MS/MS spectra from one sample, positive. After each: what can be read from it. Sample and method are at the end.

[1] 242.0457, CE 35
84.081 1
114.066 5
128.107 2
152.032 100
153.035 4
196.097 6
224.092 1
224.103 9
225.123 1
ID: C8H13NNaO4S+; most likely C8H13NO4S as [M+Na]+. No structure assigned. Estimated probability 0.90.
Peak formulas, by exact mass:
- m/z 152.032 C5H7NNaO3+ (loss of C3H6OS)

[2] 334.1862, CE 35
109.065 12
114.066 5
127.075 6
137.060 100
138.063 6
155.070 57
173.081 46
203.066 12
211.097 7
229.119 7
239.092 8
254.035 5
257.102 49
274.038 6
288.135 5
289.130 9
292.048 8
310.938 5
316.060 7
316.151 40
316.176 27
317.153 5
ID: Tentative composition C15H28NO7+. Estimated probability 0.62.
Peak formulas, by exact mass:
- m/z 316.176 C15H26NO6+ (loss of H2O)
- m/z 289.130 C13H21O7+ (loss of C2H7N)
- m/z 257.102 C12H17O6+ (loss of C3H11NO)
- m/z 239.092 C12H15O5+ (loss of C3H13NO2)
- m/z 173.081 C8H13O4+ (loss of C7H15NO3)
- m/z 155.070 C8H11O3+ (loss of C7H17NO4)
- m/z 137.060 C8H9O2+ (loss of C7H19NO5)
- m/z 127.075 C7H11O2+
- m/z 109.065 C7H9O+

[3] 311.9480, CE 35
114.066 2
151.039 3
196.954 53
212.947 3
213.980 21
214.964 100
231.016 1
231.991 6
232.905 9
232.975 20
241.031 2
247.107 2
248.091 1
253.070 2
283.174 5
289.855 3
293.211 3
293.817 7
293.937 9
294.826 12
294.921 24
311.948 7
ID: Likely inorganic or metal-containing ion. Estimated probability 0.65.
